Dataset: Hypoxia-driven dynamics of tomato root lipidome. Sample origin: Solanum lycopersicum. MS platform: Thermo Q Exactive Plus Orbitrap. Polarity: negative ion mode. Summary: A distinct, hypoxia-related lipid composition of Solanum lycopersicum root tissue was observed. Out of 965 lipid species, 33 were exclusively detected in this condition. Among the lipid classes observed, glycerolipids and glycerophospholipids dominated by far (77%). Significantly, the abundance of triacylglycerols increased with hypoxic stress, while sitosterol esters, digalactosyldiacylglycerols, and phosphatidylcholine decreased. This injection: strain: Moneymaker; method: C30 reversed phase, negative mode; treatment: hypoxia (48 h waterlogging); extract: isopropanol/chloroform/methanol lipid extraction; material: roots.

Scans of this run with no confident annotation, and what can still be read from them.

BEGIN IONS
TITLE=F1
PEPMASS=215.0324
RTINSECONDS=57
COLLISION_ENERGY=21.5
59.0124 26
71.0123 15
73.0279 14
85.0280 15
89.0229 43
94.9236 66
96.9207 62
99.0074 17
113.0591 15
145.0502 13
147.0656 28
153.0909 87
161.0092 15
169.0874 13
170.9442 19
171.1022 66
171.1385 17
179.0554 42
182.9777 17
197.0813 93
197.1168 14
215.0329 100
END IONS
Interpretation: Neutral losses: HCl to 179.0554. No confident formula. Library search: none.

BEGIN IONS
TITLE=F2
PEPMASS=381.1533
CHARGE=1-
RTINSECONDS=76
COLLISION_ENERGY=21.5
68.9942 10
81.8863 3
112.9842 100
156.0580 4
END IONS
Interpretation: Best ion formula, uncertain: C17H26NaO8-. This ion alone may not settle the call.

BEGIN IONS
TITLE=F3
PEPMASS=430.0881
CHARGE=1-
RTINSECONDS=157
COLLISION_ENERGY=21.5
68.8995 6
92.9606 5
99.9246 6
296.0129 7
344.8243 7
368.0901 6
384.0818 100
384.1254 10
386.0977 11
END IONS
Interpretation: Neutral losses: CO2 to 386.0977, CH2O2 to 384.0818. No confident formula. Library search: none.

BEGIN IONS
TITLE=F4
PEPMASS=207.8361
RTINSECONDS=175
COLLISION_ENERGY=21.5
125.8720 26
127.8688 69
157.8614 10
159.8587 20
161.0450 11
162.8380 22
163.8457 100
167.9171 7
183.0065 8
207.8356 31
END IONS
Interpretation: Likely inorganic or metal-containing ion.

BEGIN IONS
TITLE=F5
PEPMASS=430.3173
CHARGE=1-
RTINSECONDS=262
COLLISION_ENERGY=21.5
54.1280 4
71.2022 16
71.2062 8
71.2095 7
71.7036 4
76.7658 4
120.3668 4
206.0235 4
281.2499 5
384.3121 100 C22H42NO4-
END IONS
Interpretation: Ion formula C23H44NO6-; adduct and structure open.

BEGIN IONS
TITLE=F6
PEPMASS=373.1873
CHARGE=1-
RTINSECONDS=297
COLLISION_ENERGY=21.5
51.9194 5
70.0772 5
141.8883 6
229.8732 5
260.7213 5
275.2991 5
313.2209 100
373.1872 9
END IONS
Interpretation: Ranked ion formulas (unconfirmed): C17H27F2N4OS- 0.85. The first would be C17H28F2N4OS as [M-H]-. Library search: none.

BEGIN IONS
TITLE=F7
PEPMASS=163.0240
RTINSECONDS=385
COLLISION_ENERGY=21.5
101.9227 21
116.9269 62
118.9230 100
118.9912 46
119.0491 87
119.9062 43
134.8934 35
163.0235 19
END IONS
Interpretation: Likely inorganic or metal-containing ion. The spectrum may be mixed.

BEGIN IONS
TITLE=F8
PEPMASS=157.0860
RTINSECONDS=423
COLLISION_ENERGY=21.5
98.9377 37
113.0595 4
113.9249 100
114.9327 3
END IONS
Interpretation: Likely inorganic or metal-containing ion. The spectrum may be mixed.

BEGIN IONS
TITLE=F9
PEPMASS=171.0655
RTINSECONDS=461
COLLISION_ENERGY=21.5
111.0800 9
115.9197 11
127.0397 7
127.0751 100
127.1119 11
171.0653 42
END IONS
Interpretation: Neutral losses: CO2 to 127.0751. No confident formula. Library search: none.

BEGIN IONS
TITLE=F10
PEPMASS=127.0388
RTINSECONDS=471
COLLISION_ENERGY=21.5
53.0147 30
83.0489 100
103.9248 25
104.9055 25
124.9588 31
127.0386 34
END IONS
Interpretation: Neutral losses: CO2 to 83.0489. No confident formula. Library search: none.

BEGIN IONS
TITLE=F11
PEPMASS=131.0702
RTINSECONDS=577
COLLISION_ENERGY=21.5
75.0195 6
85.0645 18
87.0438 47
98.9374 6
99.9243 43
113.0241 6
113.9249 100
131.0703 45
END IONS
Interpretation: No confident formula. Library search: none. The spectrum may be mixed.

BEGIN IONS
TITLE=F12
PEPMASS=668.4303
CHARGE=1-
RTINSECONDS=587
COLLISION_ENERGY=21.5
70.9959 23
112.9839 4
156.0899 4
203.1797 10 C15H23-
213.0191 5
241.2170 20 C15H29O2-
247.1460 6 C12H24O3P-
247.1703 100 C16H23O2-
289.3347 4
335.7214 6
438.2632 11 C20H41NO7P-
652.9246 5
668.4276 22 precursor
END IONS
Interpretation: Best ion formula, uncertain: C36H63NO8P-.

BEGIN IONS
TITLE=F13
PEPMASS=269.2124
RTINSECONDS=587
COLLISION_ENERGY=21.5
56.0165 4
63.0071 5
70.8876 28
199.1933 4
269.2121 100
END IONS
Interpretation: Best ion formula, uncertain: C16H29O3-.

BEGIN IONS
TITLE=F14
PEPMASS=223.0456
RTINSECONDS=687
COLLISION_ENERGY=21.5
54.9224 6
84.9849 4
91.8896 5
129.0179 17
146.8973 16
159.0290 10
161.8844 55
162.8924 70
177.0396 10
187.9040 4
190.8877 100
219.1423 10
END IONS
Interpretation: Likely inorganic or metal-containing ion. The spectrum may be mixed.

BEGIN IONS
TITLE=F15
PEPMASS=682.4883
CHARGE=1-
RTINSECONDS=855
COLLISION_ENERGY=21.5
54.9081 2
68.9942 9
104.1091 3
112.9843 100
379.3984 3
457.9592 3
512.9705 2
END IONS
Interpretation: Best ion formula, uncertain: C36H69NNaO9-. This ion alone may not settle the call.

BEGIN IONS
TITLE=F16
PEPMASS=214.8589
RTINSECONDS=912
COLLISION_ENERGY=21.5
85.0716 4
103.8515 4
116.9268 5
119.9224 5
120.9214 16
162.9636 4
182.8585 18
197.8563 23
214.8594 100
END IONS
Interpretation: Likely inorganic or metal-containing ion.

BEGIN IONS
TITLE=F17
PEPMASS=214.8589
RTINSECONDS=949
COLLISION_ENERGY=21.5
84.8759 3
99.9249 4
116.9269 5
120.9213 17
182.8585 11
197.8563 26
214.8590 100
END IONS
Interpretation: Likely inorganic or metal-containing ion.

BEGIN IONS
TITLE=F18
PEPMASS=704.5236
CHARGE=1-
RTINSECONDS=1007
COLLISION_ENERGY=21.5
71.0630 20
77.9042 5
112.9841 9
118.0221 4
119.9626 5
241.2173 15 C15H29O2-
255.2328 62 C16H31O2-
261.8232 5
269.2484 100 C17H33O2-
306.7153 5
320.9845 5
411.4748 6
424.1337 5
452.2813 9
704.5237 59 precursor
END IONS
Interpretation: Probably PE 33:0, C38H76NO8P, as [M-H]-. A better scan would help confirm this.

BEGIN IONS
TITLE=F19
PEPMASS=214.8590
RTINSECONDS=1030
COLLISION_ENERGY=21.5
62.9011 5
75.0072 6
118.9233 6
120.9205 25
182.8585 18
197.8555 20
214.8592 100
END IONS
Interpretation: Likely inorganic or metal-containing ion. The spectrum may be mixed.

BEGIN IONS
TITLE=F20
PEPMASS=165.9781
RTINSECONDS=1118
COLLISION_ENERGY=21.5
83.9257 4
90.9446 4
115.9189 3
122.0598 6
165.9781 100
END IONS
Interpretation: Likely inorganic or metal-containing ion.

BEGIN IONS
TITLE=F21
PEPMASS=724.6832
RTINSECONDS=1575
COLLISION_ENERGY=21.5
61.9072 5
155.1345 5
171.9379 5
184.0819 6
206.1951 8
277.2175 13 C18H29O2-
279.2336 41 C18H31O2-
280.2365 22
281.2487 23 C18H33O2-
345.2903 7
400.9836 6
402.2604 6
415.2256 7
417.2402 6
433.3859 6
550.3704 7
672.3470 7
678.6772 100 C44H88NO3-
END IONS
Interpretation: Ion formula C45H90NO5-; adduct and structure open. Likely class: Sphingolipids. A better scan would help confirm this.

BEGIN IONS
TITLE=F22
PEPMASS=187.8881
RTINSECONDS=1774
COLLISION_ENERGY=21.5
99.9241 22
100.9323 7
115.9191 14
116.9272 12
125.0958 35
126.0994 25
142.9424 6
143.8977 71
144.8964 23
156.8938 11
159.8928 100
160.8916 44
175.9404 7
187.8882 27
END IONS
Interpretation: Likely inorganic or metal-containing ion.
